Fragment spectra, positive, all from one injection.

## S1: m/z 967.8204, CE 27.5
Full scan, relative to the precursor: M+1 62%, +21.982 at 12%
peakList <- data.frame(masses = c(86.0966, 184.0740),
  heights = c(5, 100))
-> Best ion formula, uncertain: C57H112N2O7P+. Confidence 0.60. tR 18.4 min.
Peak assignments: 86.0966: C5H12N+; 184.0740: C5H15NO4P+

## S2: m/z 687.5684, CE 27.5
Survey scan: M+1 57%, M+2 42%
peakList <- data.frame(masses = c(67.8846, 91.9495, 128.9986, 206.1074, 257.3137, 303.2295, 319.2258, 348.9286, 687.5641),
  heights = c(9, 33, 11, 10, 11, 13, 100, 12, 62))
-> Probably CE 18:2;O, C45H76O3, as [M+Na]+. Confidence 0.81. tR 18.4 min.
Peak assignments: 303.2295: C18H32NaO2+; 687.5641: C45H76NaO3+ (precursor)

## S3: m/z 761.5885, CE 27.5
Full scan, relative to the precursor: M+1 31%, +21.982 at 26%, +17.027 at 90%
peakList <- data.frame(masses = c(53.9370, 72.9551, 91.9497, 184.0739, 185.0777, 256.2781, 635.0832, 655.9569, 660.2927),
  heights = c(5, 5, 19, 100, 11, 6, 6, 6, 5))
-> Probably PC 34:1, C42H82NO8P, as [M+H]+. The selected precursor is its M+1 isotope peak. Confidence 0.87. tR 18.4 min.

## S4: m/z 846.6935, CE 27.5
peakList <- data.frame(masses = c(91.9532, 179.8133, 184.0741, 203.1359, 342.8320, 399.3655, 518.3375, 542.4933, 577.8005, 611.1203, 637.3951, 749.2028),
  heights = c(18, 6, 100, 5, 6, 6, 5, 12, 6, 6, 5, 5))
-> Likely formula C48H96NO8P ([M+H]+, ion C48H97NO8P+). A better scan would help confirm this. Confidence 0.82. The spectrum may be mixed. tR 18.4 min.
Peak assignments: 184.0741: C5H15NO4P+; 399.3655: C28H47O+

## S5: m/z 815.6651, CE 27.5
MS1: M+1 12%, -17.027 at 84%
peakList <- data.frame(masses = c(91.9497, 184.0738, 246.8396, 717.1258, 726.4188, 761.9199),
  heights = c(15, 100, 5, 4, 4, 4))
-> Probably PC O-38:3, C46H88NO7P, as [M+NH4]+. Confidence 0.72. tR 18.4 min.
Peak assignments: 184.0738: C5H15NO4P+

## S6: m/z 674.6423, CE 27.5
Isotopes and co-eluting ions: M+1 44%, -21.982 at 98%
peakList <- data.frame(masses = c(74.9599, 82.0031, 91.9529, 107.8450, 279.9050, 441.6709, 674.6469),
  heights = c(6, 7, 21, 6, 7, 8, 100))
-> Likely inorganic or metal-containing ion. Confidence 0.65. tR 18.5 min.

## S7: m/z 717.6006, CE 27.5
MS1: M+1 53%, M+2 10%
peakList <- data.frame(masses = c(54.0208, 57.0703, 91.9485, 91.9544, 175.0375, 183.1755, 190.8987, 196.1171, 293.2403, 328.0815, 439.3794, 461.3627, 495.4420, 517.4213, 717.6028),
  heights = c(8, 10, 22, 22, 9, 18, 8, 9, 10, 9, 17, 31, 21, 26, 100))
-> Likely formula C43H82O6 ([M+Na]+, ion C43H82NaO6+). Confidence 0.87. tR 18.5 min.
Peak assignments: 57.0703: C4H9+; 183.1755: C12H23O+; 461.3627: C27H50NaO4+; 517.4213: C31H58NaO4+; 717.6028: C43H82NaO6+ (precursor)

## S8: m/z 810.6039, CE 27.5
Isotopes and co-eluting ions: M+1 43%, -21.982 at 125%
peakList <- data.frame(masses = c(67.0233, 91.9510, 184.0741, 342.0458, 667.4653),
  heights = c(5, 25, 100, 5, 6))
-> Likely formula C46H84NO8P ([M+H]+, ion C46H85NO8P+). Confidence 0.81. tR 18.5 min.
Peak assignments: 184.0741: C5H15NO4P+

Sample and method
Source: Mus musculus
MS platform: Thermo Q Exactive Orbitrap
Medium: linoleic acid-enriched diet
Material: blood plasma
Treatment: dimethyl fumarate
Run details: sample source: Plasma
Title: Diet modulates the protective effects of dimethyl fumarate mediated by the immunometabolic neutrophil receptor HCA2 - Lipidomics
